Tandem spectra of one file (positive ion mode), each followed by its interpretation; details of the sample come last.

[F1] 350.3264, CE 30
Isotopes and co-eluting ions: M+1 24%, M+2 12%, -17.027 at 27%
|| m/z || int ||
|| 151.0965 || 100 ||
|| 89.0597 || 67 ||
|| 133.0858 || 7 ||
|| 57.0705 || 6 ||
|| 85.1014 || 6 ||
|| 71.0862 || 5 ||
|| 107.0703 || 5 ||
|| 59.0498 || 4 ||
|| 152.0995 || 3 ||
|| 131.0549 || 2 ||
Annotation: Tentatively 2-[2-(2-tridecoxyethoxy)ethoxy]ethanol, CCCCCCCCCCCCCOCCOCCOCCO or a related isomer (C19H40O4, [M+NH4]+). Eluted at 885 s.
Fragment ions: m/z 151.0965 C6H15O4+; m/z 107.0703 C4H11O3+; m/z 85.1014 C6H13+; m/z 71.0862 C5H11+; m/z 57.0705 C4H9+
Ranked candidates for C19H40O4 [M+NH4]+: 2-[2-(2-tridecoxyethoxy)ethoxy]ethanol, CCCCCCCCCCCCCOCCOCCOCCO, p=57%; 2-[2-[2-(11-methyldodecoxy)ethoxy]ethoxy]ethanol, CC(C)CCCCCCCCCCOCCOCCOCCO, p=7%; none of these, p=36%

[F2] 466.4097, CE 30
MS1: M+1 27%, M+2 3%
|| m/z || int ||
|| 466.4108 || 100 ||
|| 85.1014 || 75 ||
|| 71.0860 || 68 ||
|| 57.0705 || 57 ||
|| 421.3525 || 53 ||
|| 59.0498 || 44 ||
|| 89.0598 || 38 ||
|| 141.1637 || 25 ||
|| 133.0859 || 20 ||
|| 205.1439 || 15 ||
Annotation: Ion formula probably C25H56NO6+. Eluted at 882 s.
Fragment ions: m/z 466.4108 precursor; m/z 421.3525 C23H49O6+; m/z 205.1439 C10H21O4+; m/z 141.1637 C10H21+; m/z 85.1014 C6H13+; m/z 71.0860 C5H11+; m/z 59.0498 C3H7O+; m/z 57.0705 C4H9+
Ranked candidates for C25H52O6 [M+NH4]+: CCCCCCCCCCOCC(C)OCC(C)OCC(C)OCC(C)OCC(C)O (in silico), p=12%; CCCCCCCCCCCCOCC(C)OCC(C)OCC(C)OCCOCCO, p=6%; CCCCCCCCCCOC(C)COC(C)COC(C)COC(C)COC(C)CO, p=4%; none of these, p=78%

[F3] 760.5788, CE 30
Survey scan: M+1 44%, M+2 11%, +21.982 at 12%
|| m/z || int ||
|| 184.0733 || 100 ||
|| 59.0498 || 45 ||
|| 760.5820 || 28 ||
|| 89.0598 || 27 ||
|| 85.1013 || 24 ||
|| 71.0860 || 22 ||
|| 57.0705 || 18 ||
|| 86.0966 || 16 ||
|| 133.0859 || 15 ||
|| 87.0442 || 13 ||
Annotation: By mass alone: 89.0598 C4H9O2+, 87.0442 C4H7O2+, 86.0966 C5H12N+, 85.1013 C6H13+, 71.0860 C5H11+, 59.0498 C3H7O+, 57.0705 C4H9+. Eluted at 886 s.

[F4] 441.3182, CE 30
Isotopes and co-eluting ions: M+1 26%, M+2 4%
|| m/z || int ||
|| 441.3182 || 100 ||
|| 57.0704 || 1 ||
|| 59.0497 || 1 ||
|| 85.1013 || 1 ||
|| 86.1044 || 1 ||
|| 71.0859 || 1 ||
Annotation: C23H46NaO6+; most likely C23H46O6 as [M+Na]+. No structure assigned. This ion alone may not settle the call. Eluted at 886 s.
Fragment ions: m/z 441.3182 precursor; m/z 85.1013 C6H13+; m/z 71.0859 C5H11+; m/z 59.0497 C3H7O+; m/z 57.0704 C4H9+

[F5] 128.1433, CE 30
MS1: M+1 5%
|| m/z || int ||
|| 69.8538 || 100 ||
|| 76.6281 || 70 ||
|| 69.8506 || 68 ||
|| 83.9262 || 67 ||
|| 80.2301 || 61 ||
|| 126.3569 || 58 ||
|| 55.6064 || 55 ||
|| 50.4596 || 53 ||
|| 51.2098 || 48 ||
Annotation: Ion formula probably C8H18N+. A better scan would help confirm this. Some main peaks are unassigned, so the spectrum may be mixed. Eluted at 883 s.

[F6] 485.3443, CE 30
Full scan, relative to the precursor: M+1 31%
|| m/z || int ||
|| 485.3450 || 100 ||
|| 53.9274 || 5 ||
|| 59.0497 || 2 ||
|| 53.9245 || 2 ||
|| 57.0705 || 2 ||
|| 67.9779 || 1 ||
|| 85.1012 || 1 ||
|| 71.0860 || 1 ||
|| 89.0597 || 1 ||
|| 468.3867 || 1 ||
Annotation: Ion formula probably C25H50NaO7+. This ion alone may not settle the call. Eluted at 884 s.

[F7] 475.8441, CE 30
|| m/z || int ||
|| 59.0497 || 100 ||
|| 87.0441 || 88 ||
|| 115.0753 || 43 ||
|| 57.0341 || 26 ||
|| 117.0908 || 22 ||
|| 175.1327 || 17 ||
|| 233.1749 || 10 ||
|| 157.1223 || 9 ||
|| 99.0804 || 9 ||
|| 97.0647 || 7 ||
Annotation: By mass alone: 157.1223 C9H17O2+, 117.0908 C6H13O2+, 115.0753 C6H11O2+, 99.0804 C6H11O+, 97.0647 C6H9O+, 87.0441 C4H7O2+, 59.0497 C3H7O+, 57.0341 C3H5O+. The spectrum may be mixed. Eluted at 885 s.

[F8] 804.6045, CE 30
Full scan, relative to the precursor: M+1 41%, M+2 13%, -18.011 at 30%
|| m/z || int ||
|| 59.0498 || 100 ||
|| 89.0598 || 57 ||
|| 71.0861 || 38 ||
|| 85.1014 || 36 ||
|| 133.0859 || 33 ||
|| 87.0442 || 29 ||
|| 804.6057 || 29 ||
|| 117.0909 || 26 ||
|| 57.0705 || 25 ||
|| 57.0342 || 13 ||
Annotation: C40H86NO14+; most likely C40H82O14 as [M+NH4]+. No structure assigned. Eluted at 883 s.
Fragment ions: m/z 804.6057 precursor; m/z 117.0909 C6H13O2+; m/z 89.0598 C4H9O2+; m/z 87.0442 C4H7O2+; m/z 85.1014 C6H13+; m/z 71.0861 C5H11+; m/z 59.0498 C3H7O+; m/z 57.0705 C4H9+; m/z 57.0342 C3H5O+
Ranked candidates for C40H82O14 [M+NH4]+: CCCCCCCCCCOCC(C)OCC(C)OCC(C)OCC(C)OCCOCCOCCOCCOCCOCCOCCOCCOCCO (in silico), p=15%; none of these, p=85%

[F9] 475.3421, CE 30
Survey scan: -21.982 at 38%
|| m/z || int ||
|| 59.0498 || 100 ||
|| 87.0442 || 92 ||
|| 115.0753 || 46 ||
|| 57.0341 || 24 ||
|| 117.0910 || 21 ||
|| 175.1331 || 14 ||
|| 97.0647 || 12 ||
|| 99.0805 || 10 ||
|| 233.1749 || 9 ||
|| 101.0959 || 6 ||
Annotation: By mass alone: 117.0910 C6H13O2+, 115.0753 C6H11O2+, 101.0959 C6H13O+, 99.0805 C6H11O+, 97.0647 C6H9O+, 87.0442 C4H7O2+, 59.0498 C3H7O+. Eluted at 884 s.

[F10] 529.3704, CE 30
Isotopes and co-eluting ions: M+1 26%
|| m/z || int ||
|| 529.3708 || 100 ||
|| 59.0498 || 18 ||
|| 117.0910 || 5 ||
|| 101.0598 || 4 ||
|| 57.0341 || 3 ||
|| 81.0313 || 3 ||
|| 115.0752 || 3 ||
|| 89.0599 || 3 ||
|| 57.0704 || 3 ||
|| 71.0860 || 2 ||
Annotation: Tentative formulas, best first: C27H54NaO8+ 0.30. By mass alone: 117.0910 C6H13O2+, 115.0752 C6H11O2+, 101.0598 C5H9O2+, 89.0599 C4H9O2+, 71.0860 C5H11+, 59.0498 C3H7O+, 57.0704 C4H9+, 57.0341 C3H5O+. Eluted at 883 s.

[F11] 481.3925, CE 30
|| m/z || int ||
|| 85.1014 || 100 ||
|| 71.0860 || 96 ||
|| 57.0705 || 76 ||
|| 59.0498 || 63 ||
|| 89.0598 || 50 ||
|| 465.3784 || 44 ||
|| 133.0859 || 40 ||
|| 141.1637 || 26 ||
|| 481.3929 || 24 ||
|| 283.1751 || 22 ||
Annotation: Ion formula probably C25H54NO7+. The selected precursor is its M+1 isotope peak. Eluted at 883 s.

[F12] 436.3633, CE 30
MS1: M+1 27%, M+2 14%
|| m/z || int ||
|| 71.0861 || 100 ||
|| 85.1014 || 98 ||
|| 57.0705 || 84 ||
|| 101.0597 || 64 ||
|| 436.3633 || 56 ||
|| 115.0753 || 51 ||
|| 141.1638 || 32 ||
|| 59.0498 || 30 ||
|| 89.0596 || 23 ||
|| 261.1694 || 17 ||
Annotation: C23H50NO6+; most likely C23H46O6 as [M+NH4]+. No structure assigned. Eluted at 884 s.
Fragment ions: m/z 436.3633 precursor; m/z 141.1638 C10H21+; m/z 115.0753 C6H11O2+; m/z 101.0597 C5H9O2+; m/z 85.1014 C6H13+; m/z 71.0861 C5H11+; m/z 59.0498 C3H7O+; m/z 57.0705 C4H9+

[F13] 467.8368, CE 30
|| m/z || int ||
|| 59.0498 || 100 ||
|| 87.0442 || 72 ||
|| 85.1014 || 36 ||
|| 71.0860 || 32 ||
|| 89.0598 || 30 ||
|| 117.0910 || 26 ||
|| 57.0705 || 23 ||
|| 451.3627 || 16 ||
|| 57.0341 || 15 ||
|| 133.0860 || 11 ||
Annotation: By mass alone: 117.0910 C6H13O2+, 89.0598 C4H9O2+, 87.0442 C4H7O2+, 85.1014 C6H13+, 71.0860 C5H11+, 59.0498 C3H7O+, 57.0705 C4H9+, 57.0341 C3H5O+. The spectrum may be mixed. Eluted at 884 s.

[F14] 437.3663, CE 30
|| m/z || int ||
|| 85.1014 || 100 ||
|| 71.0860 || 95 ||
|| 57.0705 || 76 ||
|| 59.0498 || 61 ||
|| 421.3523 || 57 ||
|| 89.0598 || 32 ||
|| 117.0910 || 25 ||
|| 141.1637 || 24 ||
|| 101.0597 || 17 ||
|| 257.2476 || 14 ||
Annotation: C23H50NO6+; most likely C23H46O6 as [M+NH4]+. No structure assigned. The selected precursor is its M+1 isotope peak. Eluted at 886 s.

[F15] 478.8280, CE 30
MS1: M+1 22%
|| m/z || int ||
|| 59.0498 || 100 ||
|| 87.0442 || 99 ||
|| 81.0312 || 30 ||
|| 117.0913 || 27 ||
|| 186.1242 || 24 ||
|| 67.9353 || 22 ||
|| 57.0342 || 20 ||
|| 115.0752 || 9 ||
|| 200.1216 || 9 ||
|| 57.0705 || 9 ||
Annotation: By mass alone: 117.0913 C6H13O2+, 115.0752 C6H11O2+, 87.0442 C4H7O2+, 59.0498 C3H7O+, 57.0705 C4H9+. Eluted at 882 s.

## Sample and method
Acquired on: Thermo Scientific Q Exactive Plus
Repository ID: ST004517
